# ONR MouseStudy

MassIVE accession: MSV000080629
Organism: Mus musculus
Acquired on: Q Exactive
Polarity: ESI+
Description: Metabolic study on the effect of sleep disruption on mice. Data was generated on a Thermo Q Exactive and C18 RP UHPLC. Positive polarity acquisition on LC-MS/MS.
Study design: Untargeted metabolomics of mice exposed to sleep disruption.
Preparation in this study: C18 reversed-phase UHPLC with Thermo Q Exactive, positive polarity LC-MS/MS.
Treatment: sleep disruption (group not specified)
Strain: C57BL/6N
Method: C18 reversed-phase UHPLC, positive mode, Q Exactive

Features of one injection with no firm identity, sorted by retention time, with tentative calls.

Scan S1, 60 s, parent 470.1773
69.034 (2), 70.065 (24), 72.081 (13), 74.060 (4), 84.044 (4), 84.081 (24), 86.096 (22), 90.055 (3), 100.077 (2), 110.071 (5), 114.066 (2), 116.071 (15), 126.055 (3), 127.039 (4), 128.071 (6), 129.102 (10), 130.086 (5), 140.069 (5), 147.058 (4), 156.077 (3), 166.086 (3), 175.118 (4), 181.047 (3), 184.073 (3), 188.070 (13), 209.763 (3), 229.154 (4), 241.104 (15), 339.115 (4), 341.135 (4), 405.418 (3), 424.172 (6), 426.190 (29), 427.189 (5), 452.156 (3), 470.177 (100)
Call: Mass differences fit CH2O2 to 424.172, C5H7NO3 to 341.135. By mass alone: 128.071 C6H10NO2+, 127.039 C6H7O3+, 126.055 C6H8NO2+, 116.071 C5H10NO2+, 110.071 C5H8N3+, 100.077 C5H10NO+, 90.055 C3H8NO2+, 86.096 C5H12N+, 84.081 C5H10N+, 84.044 C4H6NO+, 74.060 C3H8NO+, 72.081 C4H10N+, 70.065 C4H8N+, 69.034 C4H5O+. Possible markers: 110.071 (histidine immonium), 84.081 (lysine or pipecolate immonium), 84.044 (glutamate or glutamine fragment). Ranked ion formulas (unconfirmed): C21H24N7O6+ (score 0.09, explains 96%). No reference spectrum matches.

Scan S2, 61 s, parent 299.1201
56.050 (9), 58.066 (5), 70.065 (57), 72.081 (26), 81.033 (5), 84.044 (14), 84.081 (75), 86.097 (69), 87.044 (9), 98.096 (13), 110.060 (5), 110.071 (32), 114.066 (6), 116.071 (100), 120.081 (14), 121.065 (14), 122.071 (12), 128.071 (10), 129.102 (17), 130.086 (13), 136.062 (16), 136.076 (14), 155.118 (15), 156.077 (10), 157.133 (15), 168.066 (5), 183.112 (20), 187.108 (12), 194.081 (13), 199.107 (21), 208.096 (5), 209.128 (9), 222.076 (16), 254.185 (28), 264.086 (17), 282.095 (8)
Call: By mass alone: 155.118 C8H15N2O+, 120.081 C8H10N+, 116.071 C5H10NO2+, 98.096 C6H12N+, 87.044 C4H7O2+, 86.097 C5H12N+, 84.081 C5H10N+, 84.044 C4H6NO+, 72.081 C4H10N+, 70.065 C4H8N+, 58.066 C3H8N+, 56.050 C3H6N+. Possible markers: 86.097 (leucine or isoleucine immonium), 84.081 (lysine or pipecolate immonium), 70.065 (proline immonium). Formula: undetermined. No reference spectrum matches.

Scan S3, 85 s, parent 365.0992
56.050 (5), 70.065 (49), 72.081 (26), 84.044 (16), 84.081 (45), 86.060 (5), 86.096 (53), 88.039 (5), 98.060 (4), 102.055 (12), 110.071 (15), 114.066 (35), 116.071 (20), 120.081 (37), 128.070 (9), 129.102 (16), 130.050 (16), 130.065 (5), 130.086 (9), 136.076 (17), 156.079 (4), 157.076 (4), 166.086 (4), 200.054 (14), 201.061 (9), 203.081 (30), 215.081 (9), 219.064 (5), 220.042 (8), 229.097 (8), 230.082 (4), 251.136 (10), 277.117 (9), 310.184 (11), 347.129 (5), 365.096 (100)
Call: By mass alone: 157.076 C10H9N2+, 136.076 C8H10NO+, 130.065 C9H8N+, 130.050 C5H8NO3+, 120.081 C8H10N+, 116.071 C5H10NO2+, 102.055 C4H8NO2+, 88.039 C3H6NO2+, 86.096 C5H12N+, 86.060 C4H8NO+, 84.081 C5H10N+, 84.044 C4H6NO+, 72.081 C4H10N+, 70.065 C4H8N+, 56.050 C3H6N+. Possible markers: 136.076 (tyrosine immonium), 120.081 (phenylalanine immonium), 86.096 (leucine or isoleucine immonium). Ranked ion formulas (unconfirmed): C17H13N6O4+ (score 0.18, explains 93%). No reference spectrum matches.

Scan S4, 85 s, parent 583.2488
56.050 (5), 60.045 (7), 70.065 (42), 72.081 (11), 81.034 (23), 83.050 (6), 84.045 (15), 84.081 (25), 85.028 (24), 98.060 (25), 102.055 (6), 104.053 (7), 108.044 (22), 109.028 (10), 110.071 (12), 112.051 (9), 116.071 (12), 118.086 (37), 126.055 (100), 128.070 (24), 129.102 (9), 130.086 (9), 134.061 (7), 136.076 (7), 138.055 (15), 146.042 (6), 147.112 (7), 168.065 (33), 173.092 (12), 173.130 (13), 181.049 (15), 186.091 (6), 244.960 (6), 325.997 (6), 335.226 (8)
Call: By mass alone: 147.112 C6H15N2O2+, 138.055 C7H8NO2+, 136.076 C8H10NO+, 130.086 C6H12NO2+, 118.086 C5H12NO2+, 116.071 C5H10NO2+, 102.055 C4H8NO2+, 85.028 C4H5O2+, 84.081 C5H10N+, 84.045 C4H6NO+, 83.050 C5H7O+, 81.034 C5H5O+, 72.081 C4H10N+, 70.065 C4H8N+, 60.045 C2H6NO+, 56.050 C3H6N+. Possible markers: 84.081 (lysine or pipecolate immonium), 84.045 (glutamate or glutamine fragment), 70.065 (proline immonium). Ranked ion formulas (unconfirmed): C27H39N2O12+ (score 0.15, explains 92%). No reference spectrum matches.

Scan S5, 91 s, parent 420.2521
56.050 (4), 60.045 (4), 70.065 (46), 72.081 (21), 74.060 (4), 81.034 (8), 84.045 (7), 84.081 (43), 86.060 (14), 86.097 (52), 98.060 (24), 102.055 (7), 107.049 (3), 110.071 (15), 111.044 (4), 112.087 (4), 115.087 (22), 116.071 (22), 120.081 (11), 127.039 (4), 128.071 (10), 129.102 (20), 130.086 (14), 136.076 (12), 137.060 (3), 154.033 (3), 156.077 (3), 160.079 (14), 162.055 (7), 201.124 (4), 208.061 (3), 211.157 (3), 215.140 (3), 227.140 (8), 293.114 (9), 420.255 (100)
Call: By mass alone: 137.060 C8H9O2+, 136.076 C8H10NO+, 128.071 C6H10NO2+, 127.039 C6H7O3+, 120.081 C8H10N+, 116.071 C5H10NO2+, 115.087 C5H11N2O+, 111.044 C6H7O2+, 102.055 C4H8NO2+, 86.097 C5H12N+, 86.060 C4H8NO+, 84.081 C5H10N+, 84.045 C4H6NO+, 81.034 C5H5O+, 74.060 C3H8NO+, 72.081 C4H10N+, 70.065 C4H8N+, 60.045 C2H6NO+, 56.050 C3H6N+. Possible markers: 136.076 (tyrosine immonium), 120.081 (phenylalanine immonium), 86.097 (leucine or isoleucine immonium). Ranked ion formulas (unconfirmed): C19H38N3O5S+ (score 0.14, explains 96%). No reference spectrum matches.

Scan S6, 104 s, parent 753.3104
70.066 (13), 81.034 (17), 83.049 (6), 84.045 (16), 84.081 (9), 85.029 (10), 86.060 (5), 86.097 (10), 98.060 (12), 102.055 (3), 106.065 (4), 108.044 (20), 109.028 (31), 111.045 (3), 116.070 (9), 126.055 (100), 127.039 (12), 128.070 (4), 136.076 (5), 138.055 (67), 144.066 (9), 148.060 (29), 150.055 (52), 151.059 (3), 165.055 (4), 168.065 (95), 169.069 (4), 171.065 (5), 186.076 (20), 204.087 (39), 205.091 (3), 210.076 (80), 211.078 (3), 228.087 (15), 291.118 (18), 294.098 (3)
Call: By mass alone: 144.066 C6H10NO3+, 116.070 C5H10NO2+, 98.060 C5H8NO+, 86.097 C5H12N+, 85.029 C4H5O2+, 84.081 C5H10N+, 84.045 C4H6NO+, 83.049 C5H7O+, 81.034 C5H5O+, 70.066 C4H8N+. Possible markers: 84.045 (glutamate or glutamine fragment). Formula: undetermined. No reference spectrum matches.

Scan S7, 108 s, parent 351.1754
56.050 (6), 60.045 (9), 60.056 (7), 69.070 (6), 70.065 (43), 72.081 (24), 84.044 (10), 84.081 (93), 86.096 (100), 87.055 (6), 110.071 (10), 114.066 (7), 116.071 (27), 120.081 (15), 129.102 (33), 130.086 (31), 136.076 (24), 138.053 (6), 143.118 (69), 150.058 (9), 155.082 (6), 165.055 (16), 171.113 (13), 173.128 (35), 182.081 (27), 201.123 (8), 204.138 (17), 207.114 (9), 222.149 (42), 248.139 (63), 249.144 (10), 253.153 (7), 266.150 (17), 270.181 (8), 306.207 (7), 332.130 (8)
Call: Ion formula probably C14H27N2O8+. The call may need more than this one scan. Confidence 0.55.
Peak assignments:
56.050: C3H6N+
60.045: C2H6NO+
69.070: C5H9+
70.065: C4H8N+
72.081: C4H10N+
84.044: C4H6NO+
84.081: C5H10N+
86.096: C5H12N+
87.055: C3H7N2O+
116.071: C5H10NO2+
120.081: C8H10N+
129.102: C6H13N2O+
130.086: C6H12NO2+
136.076: C8H10NO+
143.118: C7H15N2O+
155.082: C7H11N2O2+
165.055: C9H9O3+
171.113: C8H15N2O2+
173.128: C8H17N2O2+
182.081: C9H12NO3+
201.123: C9H17N2O3+
204.138: C13H18NO+
207.114: C11H15N2O2+
222.149: C13H20NO2+
253.153: C13H21N2O3+

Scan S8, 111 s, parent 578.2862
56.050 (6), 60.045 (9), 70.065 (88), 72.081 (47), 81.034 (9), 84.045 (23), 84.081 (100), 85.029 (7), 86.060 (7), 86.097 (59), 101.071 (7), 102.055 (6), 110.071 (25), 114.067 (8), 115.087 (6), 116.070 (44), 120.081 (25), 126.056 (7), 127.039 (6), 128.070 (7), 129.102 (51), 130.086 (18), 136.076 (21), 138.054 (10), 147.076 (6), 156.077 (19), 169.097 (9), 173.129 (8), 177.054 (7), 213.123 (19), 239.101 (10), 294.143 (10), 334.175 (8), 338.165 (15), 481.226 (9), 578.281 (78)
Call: By mass alone: 147.076 C5H11N2O3+, 127.039 C6H7O3+, 126.056 C6H8NO2+, 120.081 C8H10N+, 116.070 C5H10NO2+, 115.087 C5H11N2O+, 102.055 C4H8NO2+, 101.071 C4H9N2O+, 86.097 C5H12N+, 86.060 C4H8NO+, 85.029 C4H5O2+, 84.081 C5H10N+, 84.045 C4H6NO+, 81.034 C5H5O+, 72.081 C4H10N+, 70.065 C4H8N+, 60.045 C2H6NO+, 56.050 C3H6N+. Possible markers: 120.081 (phenylalanine immonium), 86.097 (leucine or isoleucine immonium), 84.081 (lysine or pipecolate immonium). Formula: undetermined. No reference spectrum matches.
